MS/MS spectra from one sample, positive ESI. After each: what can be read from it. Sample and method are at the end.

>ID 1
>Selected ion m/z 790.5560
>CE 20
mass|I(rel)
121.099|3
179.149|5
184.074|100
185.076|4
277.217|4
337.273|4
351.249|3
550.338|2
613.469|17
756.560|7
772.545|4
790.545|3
Ion C42H81NO10P+, likely [M+H]+ of C42H80NO10P; structure open. Class: Glycerophospholipids. Estimated probability 0.89. Elutes at 199 s.
Peak formulas, by exact mass: m/z 277.217 C18H29O2+; m/z 184.074 C5H15NO4P+

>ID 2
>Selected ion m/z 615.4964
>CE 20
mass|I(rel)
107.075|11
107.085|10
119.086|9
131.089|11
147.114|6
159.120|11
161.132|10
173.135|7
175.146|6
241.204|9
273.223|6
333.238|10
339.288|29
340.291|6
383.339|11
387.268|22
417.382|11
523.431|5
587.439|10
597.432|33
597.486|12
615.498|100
Ion formula probably C39H67O5+. A better scan would help confirm this. Elutes at 199 s.

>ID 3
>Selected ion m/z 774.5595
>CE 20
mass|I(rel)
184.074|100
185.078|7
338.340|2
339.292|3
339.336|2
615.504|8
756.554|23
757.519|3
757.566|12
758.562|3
Tentatively the lipid PC 34:2;O (C42H80NO9P, [M+H]+). Estimated probability 0.79. Elutes at 200 s.
Peak formulas, by exact mass: m/z 757.566 C42H80NO8P+•; m/z 756.554 C42H79NO8P+; m/z 184.074 C5H15NO4P+

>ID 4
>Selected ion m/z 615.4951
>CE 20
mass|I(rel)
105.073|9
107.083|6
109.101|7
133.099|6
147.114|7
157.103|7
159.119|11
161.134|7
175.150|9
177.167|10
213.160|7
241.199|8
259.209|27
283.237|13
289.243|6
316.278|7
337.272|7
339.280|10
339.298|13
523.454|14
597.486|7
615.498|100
Ion formula probably C39H67O5+. A better scan would help confirm this. Elutes at 200 s.

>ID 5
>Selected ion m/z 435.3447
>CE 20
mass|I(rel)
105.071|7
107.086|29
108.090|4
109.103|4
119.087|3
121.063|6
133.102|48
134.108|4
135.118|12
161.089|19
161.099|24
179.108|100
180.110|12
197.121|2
Low-mass fragments fit 107.086 C8H11+, 105.071 C8H9+. Elutes at 200 s.

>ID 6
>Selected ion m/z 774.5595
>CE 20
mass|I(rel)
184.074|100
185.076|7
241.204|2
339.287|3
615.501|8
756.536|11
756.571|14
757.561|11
Ion C42H81NO9P+, likely [M+H]+ of C42H80NO9P; structure open. Class: Glycerophospholipids. Estimated probability 0.92. Elutes at 201 s.
Peak formulas, by exact mass: m/z 757.561 C42H80NO8P+•; m/z 615.501 C39H67O5+; m/z 184.074 C5H15NO4P+

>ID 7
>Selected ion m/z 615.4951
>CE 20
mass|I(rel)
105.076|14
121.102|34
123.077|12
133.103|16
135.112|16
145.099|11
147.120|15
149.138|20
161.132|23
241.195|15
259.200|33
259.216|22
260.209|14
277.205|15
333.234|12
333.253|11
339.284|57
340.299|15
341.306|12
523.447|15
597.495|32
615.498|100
Ion formula probably C39H67O5+. A better scan would help confirm this. Elutes at 201 s.

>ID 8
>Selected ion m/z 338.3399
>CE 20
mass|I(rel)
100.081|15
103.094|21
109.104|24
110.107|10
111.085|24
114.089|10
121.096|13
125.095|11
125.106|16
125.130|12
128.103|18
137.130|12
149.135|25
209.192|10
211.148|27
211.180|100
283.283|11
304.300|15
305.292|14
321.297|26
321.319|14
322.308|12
Ion formula probably C22H44NO+. A better scan would help confirm this. Much of the strong signal is not assigned to this ion. Elutes at 201 s.

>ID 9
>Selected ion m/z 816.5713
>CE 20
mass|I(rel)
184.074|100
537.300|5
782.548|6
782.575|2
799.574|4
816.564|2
Ion formula probably C44H83NO10P+. This ion alone may not settle the call. Estimated probability 0.59. Elutes at 202 s.
Peak formulas, by exact mass: m/z 184.074 C5H15NO4P+

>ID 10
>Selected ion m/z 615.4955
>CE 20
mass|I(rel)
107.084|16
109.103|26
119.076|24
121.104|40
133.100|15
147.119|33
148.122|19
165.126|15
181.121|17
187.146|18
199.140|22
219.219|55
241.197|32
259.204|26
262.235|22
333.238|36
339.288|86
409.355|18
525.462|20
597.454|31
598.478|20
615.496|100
Ion formula probably C39H67O5+. A better scan would help confirm this. Much of the strong signal is not assigned to this ion. Elutes at 202 s.

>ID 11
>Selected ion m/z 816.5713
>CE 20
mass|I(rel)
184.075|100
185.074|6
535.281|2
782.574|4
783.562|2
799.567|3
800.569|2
Ion formula probably C44H83NO10P+. This ion alone may not settle the call. Estimated probability 0.66. Elutes at 203 s.
Peak formulas, by exact mass: m/z 184.075 C12H10NO+

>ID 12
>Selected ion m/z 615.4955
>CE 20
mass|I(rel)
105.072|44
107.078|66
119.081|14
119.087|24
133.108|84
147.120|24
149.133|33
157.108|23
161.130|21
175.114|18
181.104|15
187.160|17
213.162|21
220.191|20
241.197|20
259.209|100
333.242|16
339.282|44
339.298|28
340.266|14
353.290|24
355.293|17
Ion formula probably C39H67O5+. A better scan would help confirm this. Much of the strong signal is not assigned to this ion. Elutes at 203 s.

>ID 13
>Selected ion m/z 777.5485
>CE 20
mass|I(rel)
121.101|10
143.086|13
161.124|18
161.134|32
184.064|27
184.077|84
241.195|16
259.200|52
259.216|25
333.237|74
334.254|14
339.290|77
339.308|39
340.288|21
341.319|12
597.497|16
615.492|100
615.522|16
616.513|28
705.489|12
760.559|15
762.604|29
Low-mass fragments fit 143.086 C11H11+, 121.101 C9H13+. Elutes at 203 s.

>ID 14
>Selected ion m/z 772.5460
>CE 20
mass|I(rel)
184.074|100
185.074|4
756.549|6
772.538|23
Likely the lipid PC 34:3;O (C42H78NO9P, [M+H]+). Estimated probability 0.89. Elutes at 204 s.
Peak formulas, by exact mass: m/z 184.074 C5H15NO4P+

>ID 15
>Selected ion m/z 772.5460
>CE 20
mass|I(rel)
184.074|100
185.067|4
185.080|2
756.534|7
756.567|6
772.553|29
Likely the lipid PC 34:3;O (C42H78NO9P, [M+H]+). Estimated probability 0.71. Elutes at 205 s.
Peak formulas, by exact mass: m/z 772.553 C42H79NO9P+ (precursor); m/z 184.074 C5H15NO4P+

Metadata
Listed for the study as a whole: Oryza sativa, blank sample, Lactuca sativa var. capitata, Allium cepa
Instrument: Waters Xevo G2 Q-Tof
This injection: tissue: fruit storage parenchyma(fruit flesh); organism: Cucurbita maxima
Project: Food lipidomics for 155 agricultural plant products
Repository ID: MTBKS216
